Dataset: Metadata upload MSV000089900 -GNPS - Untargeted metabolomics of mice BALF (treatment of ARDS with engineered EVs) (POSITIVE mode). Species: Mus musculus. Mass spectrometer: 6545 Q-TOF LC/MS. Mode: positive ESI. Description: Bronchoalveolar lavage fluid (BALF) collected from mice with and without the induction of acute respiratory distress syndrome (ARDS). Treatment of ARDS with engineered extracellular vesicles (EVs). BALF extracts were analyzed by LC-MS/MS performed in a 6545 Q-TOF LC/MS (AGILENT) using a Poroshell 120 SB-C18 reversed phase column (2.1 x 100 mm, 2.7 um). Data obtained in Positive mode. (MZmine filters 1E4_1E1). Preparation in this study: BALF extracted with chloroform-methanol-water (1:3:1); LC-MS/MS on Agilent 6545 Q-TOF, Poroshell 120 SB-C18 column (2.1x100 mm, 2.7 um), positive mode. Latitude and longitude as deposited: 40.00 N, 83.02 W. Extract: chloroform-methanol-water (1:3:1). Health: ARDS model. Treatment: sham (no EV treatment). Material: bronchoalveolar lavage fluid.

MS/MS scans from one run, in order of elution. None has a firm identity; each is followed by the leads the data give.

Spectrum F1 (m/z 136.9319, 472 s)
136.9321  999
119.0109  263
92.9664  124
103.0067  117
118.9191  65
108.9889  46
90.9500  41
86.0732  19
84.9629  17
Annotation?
Likely inorganic or metal-containing ion.

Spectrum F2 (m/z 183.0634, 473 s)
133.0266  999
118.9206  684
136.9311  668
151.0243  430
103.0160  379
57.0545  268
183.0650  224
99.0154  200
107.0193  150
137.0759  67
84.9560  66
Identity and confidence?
Best ion formula, uncertain: C7H12NaO4+. Much of the strong signal is not assigned to this ion.

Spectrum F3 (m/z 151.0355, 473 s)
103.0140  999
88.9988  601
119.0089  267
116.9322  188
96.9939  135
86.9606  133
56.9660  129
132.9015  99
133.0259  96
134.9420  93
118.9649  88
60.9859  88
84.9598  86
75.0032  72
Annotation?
Precursor loses CH4O to 119.0089. Formula candidates: C3H7N2O5+ 0.69. The first would be C3H6N2O5 as [M+H]+. Under C3H7N2O5+: fragment formulas: 119.0089 C2H3N2O4+, 103.0140 C2H3N2O3+. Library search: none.

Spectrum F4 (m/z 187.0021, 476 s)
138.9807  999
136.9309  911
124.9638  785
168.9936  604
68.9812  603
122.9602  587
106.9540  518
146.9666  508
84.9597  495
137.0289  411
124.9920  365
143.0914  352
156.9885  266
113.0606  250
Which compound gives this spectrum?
Likely inorganic or metal-containing ion.

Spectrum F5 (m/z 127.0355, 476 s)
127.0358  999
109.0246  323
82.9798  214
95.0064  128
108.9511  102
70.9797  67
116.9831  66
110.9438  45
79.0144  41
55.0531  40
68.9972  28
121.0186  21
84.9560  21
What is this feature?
Likely magnesium adduct ion: MgC3H7N2O2+. A better scan would help confirm this.

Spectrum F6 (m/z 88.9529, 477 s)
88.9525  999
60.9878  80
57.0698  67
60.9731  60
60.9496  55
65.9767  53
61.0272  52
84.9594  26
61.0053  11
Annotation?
Likely inorganic or metal-containing ion.

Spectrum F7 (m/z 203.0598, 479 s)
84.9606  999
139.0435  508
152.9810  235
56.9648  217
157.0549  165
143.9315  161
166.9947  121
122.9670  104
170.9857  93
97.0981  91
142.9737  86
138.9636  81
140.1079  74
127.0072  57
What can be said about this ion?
Precursor loses CH2O2 to 157.0549, CH2O2 + H2O to 139.0435. No confident formula. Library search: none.

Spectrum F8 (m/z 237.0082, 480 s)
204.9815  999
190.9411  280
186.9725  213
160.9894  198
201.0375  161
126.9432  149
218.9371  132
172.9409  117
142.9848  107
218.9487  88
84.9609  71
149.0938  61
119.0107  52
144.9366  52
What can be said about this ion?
Likely inorganic or metal-containing ion.

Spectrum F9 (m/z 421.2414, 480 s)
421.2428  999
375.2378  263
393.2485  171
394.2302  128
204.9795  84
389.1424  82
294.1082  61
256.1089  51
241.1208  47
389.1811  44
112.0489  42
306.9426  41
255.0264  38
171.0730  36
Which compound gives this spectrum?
Precursor loses HCN to 394.2302. No confident formula. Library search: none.

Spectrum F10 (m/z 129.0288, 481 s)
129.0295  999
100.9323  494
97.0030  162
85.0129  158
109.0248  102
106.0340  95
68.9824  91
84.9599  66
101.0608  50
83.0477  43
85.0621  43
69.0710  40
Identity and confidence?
Likely inorganic or metal-containing ion. A better scan would help confirm this.

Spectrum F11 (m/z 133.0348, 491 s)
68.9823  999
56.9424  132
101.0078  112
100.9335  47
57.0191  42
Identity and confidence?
Likely magnesium adduct ion: MgC3H9O4+.

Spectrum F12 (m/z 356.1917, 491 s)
89.0602  999 (C4H9O2+)
73.0278  815 (C3H5O2+)
283.1768  662 (C12H27O7+)
133.0871  369 (C6H13O3+)
177.1124  274 (C8H17O4+)
278.8622  224
73.0641  167 (C4H9O+)
125.1036  139
307.0338  139
176.0577  125
62.0613  113
356.1867  107
287.8423  105
221.1382  99 (C10H21O5+)
Annotation?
Best ion formula, uncertain: C14H30NO9+.
Possible structures for C14H26O9 [M+NH4]+ (probability): 39% O=C(O)CCOCCOCCOCCOCCOCCC(=O)O; 61% not listed

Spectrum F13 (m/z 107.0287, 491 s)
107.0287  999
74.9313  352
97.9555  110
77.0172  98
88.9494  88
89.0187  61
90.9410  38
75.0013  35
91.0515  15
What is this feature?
Precursor loses H2O to 89.0187, CH2O to 77.0172. No confident formula. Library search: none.

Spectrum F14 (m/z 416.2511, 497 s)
89.0600  999 (C4H9O2+)
133.0867  833 (C6H13O3+)
73.0288  722 (C3H5O2+)
177.1118  258 (C8H17O4+)
371.2316  199
327.2002  107 (C14H31O8+)
205.1099  86
201.1227  70
271.8035  55
Annotation?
Likely formula C17H34O10 ([M+NH4]+, ion C17H38NO10+). Class: Carboxylic acids and derivatives.
Possible structures for C17H34O10 [M+NH4]+ (probability): 21% O=COCCOCCOCCOCCOCCOCCOCCOCCO (in silico); 79% not listed

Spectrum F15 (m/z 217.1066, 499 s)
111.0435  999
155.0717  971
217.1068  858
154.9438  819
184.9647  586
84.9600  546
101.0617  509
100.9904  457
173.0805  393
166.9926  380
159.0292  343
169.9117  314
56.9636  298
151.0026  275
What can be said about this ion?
No confident formula. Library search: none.

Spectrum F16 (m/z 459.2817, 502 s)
89.0601  999 (C4H9O2+ (piece *CCOCCO))
133.0865  507 (C6H13O3+ (piece *CCOCCOCCO))
177.1125  183 (C8H17O4+ (piece *CCOCCOCCOCCO))
87.0455  75
Which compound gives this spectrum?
Likely decaethylene glycol, OCCOCCOCCOCCOCCOCCOCCOCCOCCOCCO (C20H42O11, [M+H]+). Class: Organooxygen compounds.
Possible structures for C20H42O11 [M+H]+ (probability): 81% decaethylene glycol, OCCOCCOCCOCCOCCOCCOCCOCCOCCOCCO; 19% not listed

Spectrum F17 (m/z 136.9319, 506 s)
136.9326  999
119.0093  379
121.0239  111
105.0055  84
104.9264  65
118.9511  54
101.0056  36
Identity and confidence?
Likely inorganic or metal-containing ion. A better scan would help confirm this.

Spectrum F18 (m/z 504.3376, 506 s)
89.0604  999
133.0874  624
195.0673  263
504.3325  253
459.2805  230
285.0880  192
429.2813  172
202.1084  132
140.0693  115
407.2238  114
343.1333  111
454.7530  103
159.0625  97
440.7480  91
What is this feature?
Precursor loses C2H7N to 459.2805. No confident formula. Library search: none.

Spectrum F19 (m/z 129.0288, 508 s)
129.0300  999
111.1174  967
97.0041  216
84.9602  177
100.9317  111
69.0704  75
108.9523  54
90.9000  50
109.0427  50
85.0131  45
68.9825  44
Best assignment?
Likely inorganic or metal-containing ion. A better scan would help confirm this.

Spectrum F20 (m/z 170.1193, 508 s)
55.0549  999 (C4H7+)
125.0961  678 (C8H13O+)
124.1113  641
97.1011  571 (C7H13+)
83.0829  554
107.0838  366
135.0813  332 (C9H11O+)
93.0703  317 (C7H9+)
60.0446  312 (C2H6NO+)
142.1197  248
117.0703  204 (C9H9+)
120.0067  203
109.0988  188
153.0894  186
Annotation?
Best ion formula, uncertain: C9H16NO2+.
Possible structures for C9H17NO3 [M+H-H2O]+ (probability): 7% 8-amino-7-oxononanoic acid, CC(N)C(=O)CCCCCC(=O)O; 6% 9-amino-9-oxononanoic acid, NC(=O)CCCCCCCC(=O)O; 87% not listed

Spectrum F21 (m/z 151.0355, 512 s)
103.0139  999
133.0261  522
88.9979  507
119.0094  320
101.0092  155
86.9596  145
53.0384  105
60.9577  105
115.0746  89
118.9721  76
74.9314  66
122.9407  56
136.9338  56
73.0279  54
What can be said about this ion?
Precursor loses CH4O to 119.0094. No confident formula. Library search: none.

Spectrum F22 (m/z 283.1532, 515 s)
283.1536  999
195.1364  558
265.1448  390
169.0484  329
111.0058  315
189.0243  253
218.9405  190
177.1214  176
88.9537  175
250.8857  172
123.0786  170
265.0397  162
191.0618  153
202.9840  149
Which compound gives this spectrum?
Best ion formula, uncertain: C13H24NaO5+.

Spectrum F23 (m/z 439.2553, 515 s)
87.0445  999 (C4H7O2+)
89.0603  356 (C4H9O2+)
113.0589  146
73.0652  66 (C4H9O+)
408.1906  60
131.0700  50 (C6H11O3+)
356.1639  49
What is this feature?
Likely formula C20H38O10 ([M+H]+, ion C20H39O10+).
Possible structures for C20H38O10 [M+H]+ (probability): 8% C=C(C)C(=O)OCCOCCOCCOCCOCCOCCOCCOCCO; 6% C=COCCOCCOCCOCCOCCOCCOCCOCCOC(C)=O; 4% CC(=O)OCCOCCOCCOCCOCCOCCOCC1COC(C)(C)O1 (in silico); 82% not listed

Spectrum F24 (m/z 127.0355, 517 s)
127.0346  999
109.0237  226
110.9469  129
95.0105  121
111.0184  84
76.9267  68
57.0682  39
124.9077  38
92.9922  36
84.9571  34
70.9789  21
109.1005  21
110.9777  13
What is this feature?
Likely magnesium adduct ion: MgC3H7N2O2+. A better scan would help confirm this.

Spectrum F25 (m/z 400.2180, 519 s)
73.0290  999 (C3H5O2+)
133.0857  278 (C6H13O3+)
89.0594  216 (C4H9O2+)
327.2010  114 (C14H31O8+)
355.1921  74
177.1125  69 (C8H17O4+)
91.0752  68 (C4H11O2+)
117.0549  58 (C5H9O3+)
Best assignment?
Best ion formula, uncertain: C16H34NO10+.
Possible structures for C16H30O10 [M+NH4]+ (probability): 38% O=C(O)CCOCCOCCOCCOCCOCCOCCC(=O)O; 3% O=COCCOCCOCCOCCOCCOCCOCCOC=O (in silico); 59% not listed

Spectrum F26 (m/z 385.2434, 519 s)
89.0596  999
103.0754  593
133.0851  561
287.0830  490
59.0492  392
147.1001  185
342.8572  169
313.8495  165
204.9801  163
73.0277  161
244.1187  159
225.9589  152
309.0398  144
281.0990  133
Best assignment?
No confident formula. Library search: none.

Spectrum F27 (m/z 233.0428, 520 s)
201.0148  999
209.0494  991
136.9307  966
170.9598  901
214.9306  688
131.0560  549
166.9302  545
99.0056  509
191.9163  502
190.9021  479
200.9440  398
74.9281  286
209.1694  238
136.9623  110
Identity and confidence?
The ion is C10H10NaO5+. Another ion of the same compound would help confirm this. Much of the strong signal is not assigned to this ion.

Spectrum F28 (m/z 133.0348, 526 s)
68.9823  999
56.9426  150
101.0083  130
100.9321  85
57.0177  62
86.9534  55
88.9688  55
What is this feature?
Likely magnesium adduct ion: MgC3H9O4+.

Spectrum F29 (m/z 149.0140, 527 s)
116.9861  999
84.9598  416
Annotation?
Likely inorganic or metal-containing ion.
